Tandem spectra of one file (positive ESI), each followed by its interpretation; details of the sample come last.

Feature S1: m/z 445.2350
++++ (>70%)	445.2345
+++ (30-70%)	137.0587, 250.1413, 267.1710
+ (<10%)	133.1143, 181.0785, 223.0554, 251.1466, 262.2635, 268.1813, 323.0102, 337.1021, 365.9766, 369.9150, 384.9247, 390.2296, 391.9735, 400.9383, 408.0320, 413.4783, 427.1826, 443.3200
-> Tentative composition C24H33N2O6+. It comes off at 3.1 min.

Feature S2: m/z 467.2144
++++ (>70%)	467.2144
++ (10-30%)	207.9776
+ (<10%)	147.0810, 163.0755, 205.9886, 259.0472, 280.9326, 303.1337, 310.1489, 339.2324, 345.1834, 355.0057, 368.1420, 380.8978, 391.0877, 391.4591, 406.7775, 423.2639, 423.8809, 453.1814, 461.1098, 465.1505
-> Tentative composition C24H32N2NaO6+. Another ion of the same compound would help confirm this. It comes off at 3.1 min.

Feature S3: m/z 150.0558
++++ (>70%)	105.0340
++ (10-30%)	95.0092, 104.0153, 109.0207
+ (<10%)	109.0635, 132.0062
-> Losses from the precursor: CH3NO to 105.0340. Ranked ion formulas (unconfirmed): C8H8NO2+ (37% of fragment height). It comes off at 3.1 min.

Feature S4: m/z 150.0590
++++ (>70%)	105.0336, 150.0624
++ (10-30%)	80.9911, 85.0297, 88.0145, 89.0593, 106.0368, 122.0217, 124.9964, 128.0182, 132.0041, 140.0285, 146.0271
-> Fragments with one fitting formula: 89.0593 C4H9O2+. It comes off at 3.5 min.

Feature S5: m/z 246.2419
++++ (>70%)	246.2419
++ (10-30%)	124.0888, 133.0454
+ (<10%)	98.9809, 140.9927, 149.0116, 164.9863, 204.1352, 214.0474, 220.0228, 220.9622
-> Tentative composition C14H32NO2+. This scan alone may not settle the call. It comes off at 3.9 min.

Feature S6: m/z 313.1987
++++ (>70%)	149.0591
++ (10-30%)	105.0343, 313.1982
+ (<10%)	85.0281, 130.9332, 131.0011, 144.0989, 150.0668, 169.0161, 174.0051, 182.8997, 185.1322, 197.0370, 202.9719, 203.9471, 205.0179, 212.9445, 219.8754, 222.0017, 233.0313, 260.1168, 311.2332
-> Tentative composition C17H29O5+. This scan alone may not settle the call. Estimated probability 0.82. It comes off at 4.0 min.
Peak formulas, by exact mass: 105.0343: C7H5O+ | 149.0591: C9H9O2+ | 313.1982: C17H29O5+ precursor
Ranked candidates for C17H28O5 [M+H]+: 0.18 Arteether, CCOC1OC2OC3(C)CCC4C(C)CCC(C1C)C24OO3 | 0.03 7-O-methylkoninginin D, CCCCCCC(O)C1CC(OC)C2=C(O1)C(O)CCC2=O | 0.79 not listed

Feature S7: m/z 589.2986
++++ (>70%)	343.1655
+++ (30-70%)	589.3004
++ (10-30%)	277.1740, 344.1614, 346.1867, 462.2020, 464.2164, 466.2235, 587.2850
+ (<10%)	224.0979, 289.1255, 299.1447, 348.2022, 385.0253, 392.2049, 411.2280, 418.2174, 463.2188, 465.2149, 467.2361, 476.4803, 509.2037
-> Likely formula C33H40N4O6 ([M+H]+, ion C33H41N4O6+). This scan alone may not settle the call. Estimated probability 0.73. It comes off at 4.2 min.
Peak formulas, by exact mass: 277.1740: C12H25N2O5+ | 299.1447: C22H19O+ | 343.1655: C19H23N2O4+ | 344.1614: C18H22N3O4+ | 392.2049: C21H30NO6+ | 411.2280: C24H31N2O4+ | 418.2174: C30H28NO+ | 462.2020: C26H28N3O5+ | 464.2164: C26H30N3O5+ | 466.2235: C27H32NO6+ | 467.2361: C30H31N2O3+ | 589.3004: C33H41N4O6+ precursor
Ranked candidates for C33H40N4O6 [M+H]+: 0.31 C=CC1=C(C)C(CC2=NC(=Cc3[nH]c(CC4NC(=O)C(C)=C4CC)c(C)c3CCC(=O)O)C(CCC(=O)O)=C2C)NC1=O | 0.03 C=CC1=C(C)C(=O)NC1CC1=NC(=Cc2[nH]c(CC3NC(=O)C(CC)=C3C)c(C)c2CCC(=O)O)C(CCC(=O)O)=C1C | 0.66 not listed

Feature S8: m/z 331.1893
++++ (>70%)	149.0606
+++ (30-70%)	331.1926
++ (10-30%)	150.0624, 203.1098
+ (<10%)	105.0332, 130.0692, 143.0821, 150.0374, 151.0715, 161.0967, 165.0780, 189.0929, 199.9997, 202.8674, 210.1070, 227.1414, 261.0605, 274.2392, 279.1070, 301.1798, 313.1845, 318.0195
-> The ion is C20H27O4+. This scan alone may not settle the call. Estimated probability 0.92. It comes off at 4.2 min.
Peak formulas, by exact mass: 105.0332: C7H5O+ | 149.0606: C9H9O2+ | 331.1926: C20H27O4+ precursor

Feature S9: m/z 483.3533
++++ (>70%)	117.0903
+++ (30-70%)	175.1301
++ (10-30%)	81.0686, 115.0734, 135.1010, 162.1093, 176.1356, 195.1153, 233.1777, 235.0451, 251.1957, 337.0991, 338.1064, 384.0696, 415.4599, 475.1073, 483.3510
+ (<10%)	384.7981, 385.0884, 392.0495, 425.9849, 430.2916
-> [M+H]+ of C24H50O9, probably PPG (8), CC(O)COC(C)COC(C)COC(C)COC(C)COC(C)COC(C)COC(C)CO. Much of the strong signal is not assigned to this ion. It comes off at 4.2 min.

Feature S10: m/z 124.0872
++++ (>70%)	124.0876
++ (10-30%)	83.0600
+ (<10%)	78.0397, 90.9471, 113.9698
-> The ion is C6H10N3+. It comes off at 4.3 min.

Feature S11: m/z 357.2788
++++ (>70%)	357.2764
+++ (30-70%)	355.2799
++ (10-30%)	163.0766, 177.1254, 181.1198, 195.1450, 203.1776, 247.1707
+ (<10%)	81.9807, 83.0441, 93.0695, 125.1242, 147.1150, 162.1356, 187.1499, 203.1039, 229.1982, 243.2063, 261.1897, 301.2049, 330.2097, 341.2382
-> Tentative composition C24H37O2+. This scan alone may not settle the call. It comes off at 4.4 min.

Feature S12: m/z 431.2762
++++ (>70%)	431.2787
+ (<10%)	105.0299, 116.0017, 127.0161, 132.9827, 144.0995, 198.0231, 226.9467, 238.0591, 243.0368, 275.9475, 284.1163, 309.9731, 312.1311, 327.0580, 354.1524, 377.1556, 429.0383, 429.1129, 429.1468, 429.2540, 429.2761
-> Tentative composition C24H40NaO5+. This scan alone may not settle the call. It comes off at 4.5 min.

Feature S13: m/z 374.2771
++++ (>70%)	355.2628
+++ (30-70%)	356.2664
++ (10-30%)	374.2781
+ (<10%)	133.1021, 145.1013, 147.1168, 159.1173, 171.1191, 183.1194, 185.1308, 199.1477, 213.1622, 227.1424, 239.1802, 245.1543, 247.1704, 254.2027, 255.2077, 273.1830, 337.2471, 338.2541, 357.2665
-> Fragments with one fitting formula: 159.1173 C12H15+, 145.1013 C11H13+. It comes off at 4.5 min.

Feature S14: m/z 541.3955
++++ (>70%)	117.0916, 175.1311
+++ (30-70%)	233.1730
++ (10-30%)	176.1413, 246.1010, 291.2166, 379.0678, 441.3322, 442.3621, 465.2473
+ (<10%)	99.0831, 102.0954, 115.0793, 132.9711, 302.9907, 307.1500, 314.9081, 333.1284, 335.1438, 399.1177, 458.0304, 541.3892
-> [M+H]+ of C27H56O10, probably PPG (9), CC(O)COC(C)COC(C)COC(C)COC(C)COC(C)COC(C)COC(C)COC(C)CO. Likely class: Organooxygen compounds. Estimated probability 0.88. It comes off at 4.6 min.
Peak formulas, by exact mass: 117.0916: C6H13O2+ | 233.1730: C12H25O4+ | 291.2166: C15H31O5+ | 541.3892: C27H57O10+ precursor
Ranked candidates for C27H56O10 [M+H]+: 0.88 PPG (9), CC(O)COC(C)COC(C)COC(C)COC(C)COC(C)COC(C)COC(C)COC(C)CO | 0.12 not listed

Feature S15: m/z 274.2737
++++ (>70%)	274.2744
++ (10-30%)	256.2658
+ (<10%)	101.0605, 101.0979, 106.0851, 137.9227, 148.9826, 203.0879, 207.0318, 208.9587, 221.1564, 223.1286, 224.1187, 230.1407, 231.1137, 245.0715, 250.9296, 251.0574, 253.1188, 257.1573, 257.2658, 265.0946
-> Tentative composition C16H36NO2+. It comes off at 4.6 min.

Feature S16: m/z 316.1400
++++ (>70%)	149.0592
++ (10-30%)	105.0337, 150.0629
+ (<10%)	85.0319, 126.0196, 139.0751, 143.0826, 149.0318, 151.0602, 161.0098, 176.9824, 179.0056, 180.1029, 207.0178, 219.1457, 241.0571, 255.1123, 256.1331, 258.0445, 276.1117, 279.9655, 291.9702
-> Ranked ion formulas (unconfirmed): C14H22NO7+ (66% of fragment height). It comes off at 4.6 min.

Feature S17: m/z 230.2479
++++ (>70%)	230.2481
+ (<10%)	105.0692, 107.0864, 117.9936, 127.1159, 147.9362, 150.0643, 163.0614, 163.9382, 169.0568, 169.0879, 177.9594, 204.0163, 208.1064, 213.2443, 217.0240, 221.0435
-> Tentative composition C14H32NO+. It comes off at 4.6 min.

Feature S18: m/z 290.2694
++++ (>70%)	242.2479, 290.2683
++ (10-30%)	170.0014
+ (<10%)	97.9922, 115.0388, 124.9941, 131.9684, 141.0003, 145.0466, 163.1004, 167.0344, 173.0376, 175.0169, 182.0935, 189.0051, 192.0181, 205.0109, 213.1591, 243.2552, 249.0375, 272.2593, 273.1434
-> Tentative composition C16H36NO3+. Estimated probability 0.66. It comes off at 4.7 min.
Peak formulas, by exact mass: 242.2479: C15H32NO+ loss of CH4O2 | 272.2593: C16H34NO2+ loss of H2O | 290.2683: C16H36NO3+ precursor

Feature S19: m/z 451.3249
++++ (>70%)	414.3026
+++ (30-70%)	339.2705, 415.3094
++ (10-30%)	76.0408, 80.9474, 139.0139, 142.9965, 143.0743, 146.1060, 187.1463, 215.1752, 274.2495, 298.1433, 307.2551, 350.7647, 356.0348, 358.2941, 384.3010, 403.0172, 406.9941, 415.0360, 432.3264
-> Likely Glycoursodeoxycholic acid, CC(CCC(=O)NCC(=O)O)C1CCC2C3C(O)CC4CC(O)CCC4(C)C3CCC12C or a close isomer (C26H43NO5, [M+H]+). Likely class: Steroids and steroid derivatives. The selected precursor is its M+1 isotope peak. Estimated probability 0.88. It comes off at 4.7 min.

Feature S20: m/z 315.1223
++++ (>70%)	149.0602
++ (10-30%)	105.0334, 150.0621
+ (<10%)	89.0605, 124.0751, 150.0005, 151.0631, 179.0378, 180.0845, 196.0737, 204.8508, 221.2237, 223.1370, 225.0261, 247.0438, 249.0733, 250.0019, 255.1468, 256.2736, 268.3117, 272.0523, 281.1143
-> Likely formula C18H18O5 ([M+H]+, ion C18H19O5+). This scan alone may not settle the call. Estimated probability 0.81. It comes off at 4.7 min.
Peak formulas, by exact mass: 105.0334: C7H5O+ | 149.0602: C9H9O2+
Ranked candidates for C18H18O5 [M+H]+: 0.28 Diethylene glycol dibenzoate, O=C(OCCOCCOC(=O)c1ccccc1)c1ccccc1 | 0.72 not listed

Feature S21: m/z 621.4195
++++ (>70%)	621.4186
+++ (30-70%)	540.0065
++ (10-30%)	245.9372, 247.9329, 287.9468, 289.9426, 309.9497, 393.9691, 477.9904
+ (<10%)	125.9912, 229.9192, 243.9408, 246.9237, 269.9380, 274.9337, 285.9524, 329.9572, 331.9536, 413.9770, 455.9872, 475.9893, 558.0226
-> The ion is C30H62NaO11+. Another ion of the same compound would help confirm this. Much of the strong signal is not assigned to this ion. It comes off at 4.8 min.

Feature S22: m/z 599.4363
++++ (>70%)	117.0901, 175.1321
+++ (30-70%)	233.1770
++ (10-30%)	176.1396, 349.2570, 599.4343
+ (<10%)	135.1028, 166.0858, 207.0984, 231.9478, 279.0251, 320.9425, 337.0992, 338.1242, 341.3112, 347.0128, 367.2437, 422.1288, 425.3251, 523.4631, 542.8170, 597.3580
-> Tentatively PPG (10), CC(O)COC(C)COC(C)COC(C)COC(C)COC(C)COC(C)COC(C)COC(C)COC(C)CO (C30H62O11, [M+H]+). Likely class: Organooxygen compounds. Estimated probability 0.53. It comes off at 4.8 min.
Peak formulas, by exact mass: 117.0901: C6H13O2+ | 135.1028: C6H15O3+ | 175.1321: C9H19O3+ | 349.2570: C18H37O6+ | 599.4343: C30H63O11+ precursor
Ranked candidates for C30H62O11 [M+H]+: 0.53 PPG (10), CC(O)COC(C)COC(C)COC(C)COC(C)COC(C)COC(C)COC(C)COC(C)COC(C)CO | 0.19 CC(O)COC(C)COC(C)COC(C)COC(C)COCC(C)OCC(C)OCC(C)OCC(C)OCC(C)O | 0.28 not listed

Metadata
Source: Homo sapiens
MS platform: impact
Study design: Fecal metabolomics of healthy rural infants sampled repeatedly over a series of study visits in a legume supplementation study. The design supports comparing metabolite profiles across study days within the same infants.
Sample metadata: extract: ethanol-water (9:1); method: C18 reverse phase, ESI positive, Maxis Impact HD; clinical group: healthy; material: feces; time: day 12
Dataset: Malawi Legume Study
